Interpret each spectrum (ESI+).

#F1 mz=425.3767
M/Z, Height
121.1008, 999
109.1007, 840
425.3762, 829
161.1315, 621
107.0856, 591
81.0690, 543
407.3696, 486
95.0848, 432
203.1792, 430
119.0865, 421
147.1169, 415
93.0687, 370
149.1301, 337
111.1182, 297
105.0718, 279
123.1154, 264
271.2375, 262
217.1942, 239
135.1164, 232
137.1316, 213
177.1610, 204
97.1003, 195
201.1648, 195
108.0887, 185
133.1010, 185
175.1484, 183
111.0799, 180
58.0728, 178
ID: C30H49O+; most likely C30H48O as [M+H]+. No structure assigned. Likely class: Prenol lipids. RT 17.2 min.
Candidates for C30H48O [M+H]+, with the chance of each: Lupenone, C=C(C)C1CCC2(C)CCC3(C)C(CCC4C5(C)CCC(=O)C(C)(C)C5CCC43C)C12: 8% | 17(21)-Hopen-6-one, CC(C)C1=C2CCC3(C)C(CCC4C5(C)CCCC(C)(C)C5C(=O)CC43C)C2(C)CC1: 5% | CC1=CCCC2C1(C)CCC1C2(C=O)CCC2(C)C3CCC(C(C)C)C3(C)CCC12C: 4% | something else: 83%
Assigned peaks: 425.3762: C30H49O+ precursor | 217.1942: C16H25+ | 203.1792: C15H23+ | 175.1484: C13H19+ | 161.1315: C12H17+ | 147.1169: C11H15+ | 137.1316: C10H17+ | 135.1164: C10H15+ | 133.1010: C10H13+ | 121.1008: C9H13+ | 111.0799: C7H11O+ | 109.1007: C8H13+ | 107.0856: C8H11+ | 97.1003: C7H13+ | 95.0848: C7H11+ | 93.0687: C7H9+ | 81.0690: C6H9+

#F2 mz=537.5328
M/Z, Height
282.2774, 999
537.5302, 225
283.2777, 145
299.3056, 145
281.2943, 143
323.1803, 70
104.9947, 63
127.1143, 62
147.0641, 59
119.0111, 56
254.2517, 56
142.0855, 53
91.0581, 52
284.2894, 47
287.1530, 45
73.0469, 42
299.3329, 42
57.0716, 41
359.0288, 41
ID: C34H69N2O2+; most likely C34H68N2O2 as [M+H]+. No structure assigned. A better scan would help confirm this. RT 17.2 min.
Candidates for C34H68N2O2 [M+H]+, with the chance of each: N-[2-(hexadecanoylamino)ethyl]hexadecanamide, CCCCCCCCCCCCCCCC(=O)NCCNC(=O)CCCCCCCCCCCCCCC: 18% | 2-hexyl-N-[2-(2-hexyldecanoylamino)ethyl]decanamide, CCCCCCCCC(CCCCCC)C(=O)NCCNC(=O)C(CCCCCC)CCCCCCCC: 3% | something else: 79%
Assigned peaks: 537.5302: C34H69N2O2+ precursor | 299.3056: C18H39N2O+ | 282.2774: C18H36NO+ | 281.2943: C18H37N2+ | 142.0855: C7H12NO2+

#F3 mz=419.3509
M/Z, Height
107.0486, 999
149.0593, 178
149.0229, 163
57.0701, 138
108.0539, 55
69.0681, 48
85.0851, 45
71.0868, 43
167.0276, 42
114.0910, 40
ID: C27H47O3+; most likely C27H46O3 as [M+H]+. No structure assigned. A better scan would help confirm this. RT 17.2 min.
Candidates for C27H46O3 [M+H]+, with the chance of each: octadecyl 3-(4-hydroxyphenyl)propanoate, CCCCCCCCCCCCCCCCCCOC(=O)CCc1ccc(O)cc1: 30% | 3-(4-octadecoxyphenyl)propanoic acid, CCCCCCCCCCCCCCCCCCOc1ccc(CCC(=O)O)cc1: 3% | something else: 67%
Assigned peaks: 149.0593: C9H9O2+ | 107.0486: C7H7O+ | 57.0701: C4H9+

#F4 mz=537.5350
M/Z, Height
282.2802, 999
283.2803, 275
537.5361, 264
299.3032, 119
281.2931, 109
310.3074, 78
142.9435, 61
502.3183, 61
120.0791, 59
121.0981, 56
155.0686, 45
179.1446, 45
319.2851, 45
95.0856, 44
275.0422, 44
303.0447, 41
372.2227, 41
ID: [M+H]+ of C34H68N2O2; a weak lead is N-[2-(hexadecanoylamino)ethyl]hexadecanamide, CCCCCCCCCCCCCCCC(=O)NCCNC(=O)CCCCCCCCCCCCCCC or something close to it. Likely class: Fatty Acyls. A better scan would help confirm this. RT 17.2 min.
Candidates for C34H68N2O2 [M+H]+, with the chance of each: N-[2-(hexadecanoylamino)ethyl]hexadecanamide, CCCCCCCCCCCCCCCC(=O)NCCNC(=O)CCCCCCCCCCCCCCC: 59% | something else: 41%
Assigned peaks: 537.5361: C34H69N2O2+ precursor | 299.3032: C18H39N2O+ | 282.2802: C18H36NO+ | 281.2931: C18H37N2+ | 95.0856: C7H11+

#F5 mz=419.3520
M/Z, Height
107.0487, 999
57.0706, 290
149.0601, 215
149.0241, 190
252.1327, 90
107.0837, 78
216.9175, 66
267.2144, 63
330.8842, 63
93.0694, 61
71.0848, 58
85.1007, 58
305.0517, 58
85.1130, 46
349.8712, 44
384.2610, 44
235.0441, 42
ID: C27H47O3+; most likely C27H46O3 as [M+H]+. No structure assigned. A better scan would help confirm this. RT 17.2 min.
Candidates for C27H46O3 [M+H]+, with the chance of each: octadecyl 3-(4-hydroxyphenyl)propanoate, CCCCCCCCCCCCCCCCCCOC(=O)CCc1ccc(O)cc1: 30% | 3-(4-octadecoxyphenyl)propanoic acid, CCCCCCCCCCCCCCCCCCOc1ccc(CCC(=O)O)cc1: 3% | something else: 67%
Assigned peaks: 149.0601: C9H9O2+ | 107.0487: C7H7O+ | 93.0694: C7H9+ | 85.1007: C6H13+ | 71.0848: C5H11+ | 57.0706: C4H9+

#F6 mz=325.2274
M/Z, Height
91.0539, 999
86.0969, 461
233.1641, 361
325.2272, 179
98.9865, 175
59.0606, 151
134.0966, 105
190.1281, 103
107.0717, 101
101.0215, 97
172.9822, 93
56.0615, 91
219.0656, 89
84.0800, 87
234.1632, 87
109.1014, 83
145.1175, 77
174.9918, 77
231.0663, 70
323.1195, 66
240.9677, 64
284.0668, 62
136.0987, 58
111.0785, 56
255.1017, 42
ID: [M]+ of C21H29N2O, probably Denatonium, CC[N+](CC)(CC(=O)Nc1c(C)cccc1C)Cc1ccccc1. Likely class: Carboxylic acids and derivatives. RT 17.2 min.
Candidates for C21H29N2O [M]+, with the chance of each: Denatonium, CC[N+](CC)(CC(=O)Nc1c(C)cccc1C)Cc1ccccc1: 85% | something else: 15%
Assigned peaks: 325.2272: C21H29N2O+ precursor | 233.1641: C14H21N2O+ | 134.0966: C9H12N+ | 109.1014: C8H13+ | 91.0539: C7H7+ benzyl/tropylium | 86.0969: C5H12N+ | 84.0800: C5H10N+ | 59.0606: C2H7N2+

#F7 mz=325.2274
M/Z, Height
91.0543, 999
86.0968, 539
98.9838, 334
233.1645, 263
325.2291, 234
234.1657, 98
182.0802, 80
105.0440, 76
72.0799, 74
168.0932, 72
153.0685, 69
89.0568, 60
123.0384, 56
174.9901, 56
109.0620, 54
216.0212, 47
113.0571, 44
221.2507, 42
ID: [M]+ of C21H29N2O, probably Denatonium, CC[N+](CC)(CC(=O)Nc1c(C)cccc1C)Cc1ccccc1. Likely class: Carboxylic acids and derivatives. RT 17.2 min.
Candidates for C21H29N2O [M]+, with the chance of each: Denatonium, CC[N+](CC)(CC(=O)Nc1c(C)cccc1C)Cc1ccccc1: 87% | something else: 13%
Assigned peaks: 325.2291: C21H29N2O+ precursor | 233.1645: C14H21N2O+ | 105.0440: C6H5N2+ | 91.0543: C7H7+ benzyl/tropylium | 86.0968: C5H12N+ | 72.0799: C4H10N+

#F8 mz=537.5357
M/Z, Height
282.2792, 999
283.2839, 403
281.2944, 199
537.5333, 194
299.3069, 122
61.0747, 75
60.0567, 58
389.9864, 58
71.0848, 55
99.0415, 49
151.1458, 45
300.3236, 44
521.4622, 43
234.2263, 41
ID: [M+H]+ of C34H68N2O2; a weak lead is N-[2-(hexadecanoylamino)ethyl]hexadecanamide, CCCCCCCCCCCCCCCC(=O)NCCNC(=O)CCCCCCCCCCCCCCC or something close to it. Likely class: Fatty Acyls. A better scan would help confirm this. RT 17.2 min.
Candidates for C34H68N2O2 [M+H]+, with the chance of each: N-[2-(hexadecanoylamino)ethyl]hexadecanamide, CCCCCCCCCCCCCCCC(=O)NCCNC(=O)CCCCCCCCCCCCCCC: 59% | something else: 41%
Assigned peaks: 537.5333: C34H69N2O2+ precursor | 300.3236: C19H42NO+ | 299.3069: C18H39N2O+ | 282.2792: C18H36NO+ | 281.2944: C18H37N2+ | 71.0848: C5H11+

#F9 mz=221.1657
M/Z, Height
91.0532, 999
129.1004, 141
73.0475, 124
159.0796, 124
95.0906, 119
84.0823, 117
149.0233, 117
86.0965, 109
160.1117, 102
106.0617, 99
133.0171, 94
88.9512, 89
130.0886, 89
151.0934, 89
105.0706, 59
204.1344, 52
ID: Composition C13H21N2O+; not identified further. A better scan would help confirm this. RT 17.2 min.
Assigned peaks: 160.1117: C11H14N+ | 105.0706: C8H9+ | 91.0532: C7H7+ | 86.0965: C5H12N+

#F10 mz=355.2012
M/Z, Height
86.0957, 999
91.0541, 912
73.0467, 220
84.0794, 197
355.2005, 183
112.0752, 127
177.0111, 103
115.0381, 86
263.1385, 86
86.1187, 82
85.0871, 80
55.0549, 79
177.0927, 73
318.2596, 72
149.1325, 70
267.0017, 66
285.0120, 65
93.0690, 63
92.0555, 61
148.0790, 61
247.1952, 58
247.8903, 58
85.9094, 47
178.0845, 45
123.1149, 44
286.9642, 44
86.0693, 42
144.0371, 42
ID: Best ion formula, uncertain: C21H27N2O3+. A better scan would help confirm this. RT 17.3 min.
Assigned peaks: 355.2005: C21H27N2O3+ precursor | 263.1385: C14H19N2O3+ | 149.1325: C11H17+ | 115.0381: C5H7O3+ | 112.0752: C6H10NO+ | 93.0690: C7H9+ | 91.0541: C7H7+ | 86.0957: C5H12N+ | 55.0549: C4H7+

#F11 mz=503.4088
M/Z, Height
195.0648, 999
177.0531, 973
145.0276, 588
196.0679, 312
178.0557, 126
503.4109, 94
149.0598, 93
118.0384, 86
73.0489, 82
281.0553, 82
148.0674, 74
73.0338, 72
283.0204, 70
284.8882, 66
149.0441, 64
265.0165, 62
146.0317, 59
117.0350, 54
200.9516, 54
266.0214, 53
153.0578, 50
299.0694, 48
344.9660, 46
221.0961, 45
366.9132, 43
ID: Best ion formula, uncertain: C32H55O4+. A better scan would help confirm this. RT 17.3 min.
Assigned peaks: 503.4109: C32H55O4+ precursor | 195.0648: C10H11O4+ | 177.0531: C10H9O3+ | 149.0598: C9H9O2+ | 145.0276: C9H5O2+

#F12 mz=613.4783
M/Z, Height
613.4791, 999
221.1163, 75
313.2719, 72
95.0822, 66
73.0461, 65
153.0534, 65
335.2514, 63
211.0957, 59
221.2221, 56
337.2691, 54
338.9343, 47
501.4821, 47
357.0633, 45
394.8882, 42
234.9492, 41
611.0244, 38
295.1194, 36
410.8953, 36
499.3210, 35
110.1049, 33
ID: Best ion formula, uncertain: C37H66NaO5+. RT 17.3 min.

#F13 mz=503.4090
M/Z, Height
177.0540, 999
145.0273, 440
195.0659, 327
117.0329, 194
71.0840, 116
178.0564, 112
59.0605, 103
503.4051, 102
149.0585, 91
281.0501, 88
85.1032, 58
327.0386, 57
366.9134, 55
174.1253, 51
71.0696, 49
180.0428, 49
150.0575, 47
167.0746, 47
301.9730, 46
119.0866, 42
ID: Best ion formula, uncertain: C32H55O4+. A better scan would help confirm this. RT 17.3 min.
Assigned peaks: 503.4051: C32H55O4+ precursor | 195.0659: C10H11O4+ | 177.0540: C10H9O3+ | 149.0585: C9H9O2+ | 145.0273: C9H5O2+ | 117.0329: C8H5O+

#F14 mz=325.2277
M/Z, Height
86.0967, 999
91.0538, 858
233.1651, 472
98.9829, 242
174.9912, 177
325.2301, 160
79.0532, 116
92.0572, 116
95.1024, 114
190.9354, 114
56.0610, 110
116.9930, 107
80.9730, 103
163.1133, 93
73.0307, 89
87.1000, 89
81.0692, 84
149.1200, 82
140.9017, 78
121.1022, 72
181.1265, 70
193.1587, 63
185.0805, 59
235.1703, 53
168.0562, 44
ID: [M]+ of C21H29N2O, probably Denatonium, CC[N+](CC)(CC(=O)Nc1c(C)cccc1C)Cc1ccccc1. Likely class: Carboxylic acids and derivatives. RT 17.4 min.
Candidates for C21H29N2O [M]+, with the chance of each: Denatonium, CC[N+](CC)(CC(=O)Nc1c(C)cccc1C)Cc1ccccc1: 86% | something else: 14%
Assigned peaks: 325.2301: C21H29N2O+ precursor | 233.1651: C14H21N2O+ | 193.1587: C13H21O+ | 91.0538: C7H7+ benzyl/tropylium | 86.0967: C5H12N+ | 81.0692: C6H9+ | 79.0532: C6H7+ (*c1ccccc1)

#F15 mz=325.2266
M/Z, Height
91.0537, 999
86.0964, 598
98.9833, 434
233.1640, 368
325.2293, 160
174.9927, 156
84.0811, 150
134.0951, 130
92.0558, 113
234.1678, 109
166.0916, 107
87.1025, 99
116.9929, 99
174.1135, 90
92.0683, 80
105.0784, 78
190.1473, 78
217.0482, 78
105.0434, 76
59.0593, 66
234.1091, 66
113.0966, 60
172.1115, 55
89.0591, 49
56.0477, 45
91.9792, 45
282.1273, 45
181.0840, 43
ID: [M]+ of C21H29N2O, probably Denatonium, CC[N+](CC)(CC(=O)Nc1c(C)cccc1C)Cc1ccccc1. Likely class: Carboxylic acids and derivatives. RT 17.4 min.
Candidates for C21H29N2O [M]+, with the chance of each: Denatonium, CC[N+](CC)(CC(=O)Nc1c(C)cccc1C)Cc1ccccc1: 86% | something else: 14%
Assigned peaks: 325.2293: C21H29N2O+ precursor | 233.1640: C14H21N2O+ | 172.1115: C12H14N+ | 113.0966: C7H13O+ | 91.0537: C7H7+ benzyl/tropylium | 86.0964: C5H12N+ | 84.0811: C5H10N+ | 59.0593: C2H7N2+

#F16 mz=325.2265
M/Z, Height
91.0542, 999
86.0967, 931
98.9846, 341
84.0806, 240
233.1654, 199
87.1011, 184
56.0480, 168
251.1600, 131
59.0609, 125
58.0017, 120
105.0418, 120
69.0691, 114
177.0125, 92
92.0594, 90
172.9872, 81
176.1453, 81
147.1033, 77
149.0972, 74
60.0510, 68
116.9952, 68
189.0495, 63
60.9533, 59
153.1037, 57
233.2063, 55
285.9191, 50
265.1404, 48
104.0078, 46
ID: [M]+ of C21H29N2O, probably Denatonium, CC[N+](CC)(CC(=O)Nc1c(C)cccc1C)Cc1ccccc1. Likely class: Carboxylic acids and derivatives. RT 17.4 min.
Candidates for C21H29N2O [M]+, with the chance of each: Denatonium, CC[N+](CC)(CC(=O)Nc1c(C)cccc1C)Cc1ccccc1: 85% | something else: 15%
Assigned peaks: 233.1654: C14H21N2O+ | 91.0542: C7H7+ benzyl/tropylium | 86.0967: C5H12N+ | 84.0806: C5H10N+ | 69.0691: C5H9+ | 59.0609: C2H7N2+

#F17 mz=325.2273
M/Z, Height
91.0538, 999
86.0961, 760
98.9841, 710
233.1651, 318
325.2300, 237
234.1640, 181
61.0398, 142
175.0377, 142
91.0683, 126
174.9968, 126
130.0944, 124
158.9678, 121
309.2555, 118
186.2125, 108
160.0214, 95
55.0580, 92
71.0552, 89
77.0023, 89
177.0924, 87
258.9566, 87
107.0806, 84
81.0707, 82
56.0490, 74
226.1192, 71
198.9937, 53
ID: [M]+ of C21H29N2O, probably Denatonium, CC[N+](CC)(CC(=O)Nc1c(C)cccc1C)Cc1ccccc1. A better scan would help confirm this. RT 17.5 min.
Candidates for C21H29N2O [M]+, with the chance of each: Denatonium, CC[N+](CC)(CC(=O)Nc1c(C)cccc1C)Cc1ccccc1: 80% | something else: 20%
Assigned peaks: 325.2300: C21H29N2O+ precursor | 233.1651: C14H21N2O+ | 91.0538: C7H7+ benzyl/tropylium | 86.0961: C5H12N+ | 81.0707: C6H9+ | 56.0490: C3H6N+

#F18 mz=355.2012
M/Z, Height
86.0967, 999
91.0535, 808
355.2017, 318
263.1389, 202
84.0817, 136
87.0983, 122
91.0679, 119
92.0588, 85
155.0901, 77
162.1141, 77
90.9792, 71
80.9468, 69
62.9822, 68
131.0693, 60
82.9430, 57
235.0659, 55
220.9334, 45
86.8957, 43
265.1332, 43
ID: Best ion formula, uncertain: C21H27N2O3+. A better scan would help confirm this. RT 17.5 min.
Assigned peaks: 355.2017: C21H27N2O3+ precursor | 265.1332: C17H17N2O+ | 263.1389: C14H19N2O3+ | 131.0693: C6H11O3+ | 91.0535: C7H7+ | 86.0967: C5H12N+

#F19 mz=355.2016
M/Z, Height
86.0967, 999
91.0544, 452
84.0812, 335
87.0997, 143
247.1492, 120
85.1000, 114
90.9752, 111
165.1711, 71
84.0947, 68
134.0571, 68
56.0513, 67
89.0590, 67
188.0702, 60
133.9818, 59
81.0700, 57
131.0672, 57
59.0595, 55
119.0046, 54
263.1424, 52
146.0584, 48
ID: Best ion formula, uncertain: C21H27N2O3+. A better scan would help confirm this. RT 17.5 min.
Assigned peaks: 263.1424: C19H19O+ | 188.0702: C11H10NO2+ | 91.0544: C7H7+ | 86.0967: C5H12N+ | 85.1000: C6H13+ | 84.0812: C5H10N+ | 81.0700: C6H9+ | 59.0595: C2H7N2+

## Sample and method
MS platform: Bruker Daltonics maXis series
Sample metadata: run type: pooled QC; method: diluted 1:10 injection, positive mode
Data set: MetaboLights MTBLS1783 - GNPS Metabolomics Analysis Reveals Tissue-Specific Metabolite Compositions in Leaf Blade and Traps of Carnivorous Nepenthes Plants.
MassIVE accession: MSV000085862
